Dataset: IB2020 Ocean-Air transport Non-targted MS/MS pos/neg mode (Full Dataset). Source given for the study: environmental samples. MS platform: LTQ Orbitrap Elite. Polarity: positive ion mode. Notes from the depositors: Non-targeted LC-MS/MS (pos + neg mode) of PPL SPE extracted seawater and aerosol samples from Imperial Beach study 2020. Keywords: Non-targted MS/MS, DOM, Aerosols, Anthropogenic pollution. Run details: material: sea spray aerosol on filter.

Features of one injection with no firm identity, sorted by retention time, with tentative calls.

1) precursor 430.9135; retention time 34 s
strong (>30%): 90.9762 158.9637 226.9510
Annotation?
Reads as salt cluster ion (C6H6O12Na7+). Confidence 0.84.

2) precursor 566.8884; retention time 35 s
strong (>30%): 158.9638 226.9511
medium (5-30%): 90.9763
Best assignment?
Reads as inorganic or metal-containing ion. Confidence 0.80.

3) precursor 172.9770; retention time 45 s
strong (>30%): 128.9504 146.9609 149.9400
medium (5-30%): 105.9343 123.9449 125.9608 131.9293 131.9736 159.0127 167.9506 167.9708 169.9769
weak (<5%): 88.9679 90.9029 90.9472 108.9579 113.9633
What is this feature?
Reads as inorganic or metal-containing ion. Confidence 0.80.

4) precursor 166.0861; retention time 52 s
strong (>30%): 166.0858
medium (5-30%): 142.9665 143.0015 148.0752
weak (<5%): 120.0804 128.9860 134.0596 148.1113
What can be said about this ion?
Ion C9H12NO2+, likely [M+H]+ of C9H11NO2; structure open. Confidence 0.87.
Annotated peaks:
  120.0804 C8H10N+
  134.0596 C8H8NO+
  148.0752 C9H10NO+
  166.0858 precursor

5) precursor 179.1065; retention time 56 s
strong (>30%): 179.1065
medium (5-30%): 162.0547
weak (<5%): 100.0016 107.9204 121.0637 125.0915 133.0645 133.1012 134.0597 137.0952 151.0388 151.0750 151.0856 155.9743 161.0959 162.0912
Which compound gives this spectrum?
Composition C11H15O2+; not identified further. This scan alone may not settle the call.

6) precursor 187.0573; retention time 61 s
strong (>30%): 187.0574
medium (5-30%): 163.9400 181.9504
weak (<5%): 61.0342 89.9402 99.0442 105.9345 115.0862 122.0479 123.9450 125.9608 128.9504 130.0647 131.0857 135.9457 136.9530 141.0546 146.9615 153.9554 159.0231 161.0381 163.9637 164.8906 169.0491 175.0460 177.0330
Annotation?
Reads as inorganic or metal-containing ion. This scan alone may not settle the call. Confidence 0.78.

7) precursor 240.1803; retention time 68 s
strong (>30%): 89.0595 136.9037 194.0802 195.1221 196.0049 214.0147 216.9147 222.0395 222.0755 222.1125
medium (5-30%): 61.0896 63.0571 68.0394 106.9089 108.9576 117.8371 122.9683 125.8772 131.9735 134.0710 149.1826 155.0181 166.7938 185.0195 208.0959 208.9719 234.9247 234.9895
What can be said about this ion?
Composition C10H26NO5+; not identified further. This scan alone may not settle the call.

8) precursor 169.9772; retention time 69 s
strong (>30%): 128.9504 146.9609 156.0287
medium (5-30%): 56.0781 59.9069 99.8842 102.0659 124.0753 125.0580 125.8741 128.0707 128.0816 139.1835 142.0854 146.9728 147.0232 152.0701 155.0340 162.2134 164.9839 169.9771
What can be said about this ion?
Reads as inorganic or metal-containing ion. This scan alone may not settle the call. Confidence 0.78.

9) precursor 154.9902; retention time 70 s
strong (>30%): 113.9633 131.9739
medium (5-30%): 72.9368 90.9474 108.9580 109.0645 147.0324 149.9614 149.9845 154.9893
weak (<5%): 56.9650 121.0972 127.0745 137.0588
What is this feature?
Reads as inorganic or metal-containing ion. Confidence 0.80.

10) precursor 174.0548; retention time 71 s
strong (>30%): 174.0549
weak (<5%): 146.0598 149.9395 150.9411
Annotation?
Composition C10H8NO2+; not identified further. This scan alone may not settle the call.

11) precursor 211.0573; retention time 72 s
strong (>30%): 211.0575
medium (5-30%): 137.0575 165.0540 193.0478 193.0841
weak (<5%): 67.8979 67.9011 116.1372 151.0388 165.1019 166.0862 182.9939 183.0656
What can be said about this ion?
Mass differences fit H2O to 193.0478, C2H2O3 to 137.0575. No confident formula. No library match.

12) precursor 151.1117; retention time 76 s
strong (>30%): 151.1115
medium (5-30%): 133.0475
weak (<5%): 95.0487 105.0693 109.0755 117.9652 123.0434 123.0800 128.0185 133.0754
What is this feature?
Composition C10H15O+; not identified further.

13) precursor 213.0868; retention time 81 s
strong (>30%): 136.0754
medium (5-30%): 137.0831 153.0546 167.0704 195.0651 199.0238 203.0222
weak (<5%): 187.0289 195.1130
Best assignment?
By mass alone: 167.0704 C9H11O3+, 153.0546 C8H9O3+, 136.0754 C8H10NO+. Commonly read as 136.0754 (tyrosine immonium), though other structures fit. Candidate ion formulas, none certain: C9H13N2O4+, score 0.31. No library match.

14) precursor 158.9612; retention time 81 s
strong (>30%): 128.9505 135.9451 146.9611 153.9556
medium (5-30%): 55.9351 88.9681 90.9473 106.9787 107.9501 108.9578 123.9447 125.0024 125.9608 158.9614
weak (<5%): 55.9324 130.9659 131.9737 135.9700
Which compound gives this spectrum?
Reads as inorganic or metal-containing ion. Confidence 0.80.

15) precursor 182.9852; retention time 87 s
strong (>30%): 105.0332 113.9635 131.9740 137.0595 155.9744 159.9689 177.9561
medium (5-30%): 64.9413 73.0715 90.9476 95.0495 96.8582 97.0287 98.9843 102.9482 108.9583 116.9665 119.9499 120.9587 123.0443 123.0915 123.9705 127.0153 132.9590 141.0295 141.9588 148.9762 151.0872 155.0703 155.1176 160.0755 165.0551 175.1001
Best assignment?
Reads as inorganic or metal-containing ion. Confidence 0.80.

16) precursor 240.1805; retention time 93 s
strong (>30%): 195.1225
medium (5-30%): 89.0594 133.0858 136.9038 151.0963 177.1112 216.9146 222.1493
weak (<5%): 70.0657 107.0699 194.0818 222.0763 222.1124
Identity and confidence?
Ion C10H26NO5+, likely [M+NH4]+ of C10H22O5; structure open. This scan alone may not settle the call. Confidence 0.78.
Annotated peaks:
  89.0594 C4H9O2+
  107.0699 C4H11O3+
  151.0963 C6H15O4+
  177.1112 C8H17O4+
  195.1225 C8H19O5+
Candidates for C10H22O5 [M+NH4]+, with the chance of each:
  3,6,9,12-Tetraoxatetradecan-1-ol, CCOCCOCCOCCOCCO (0.35)
  other (0.65)
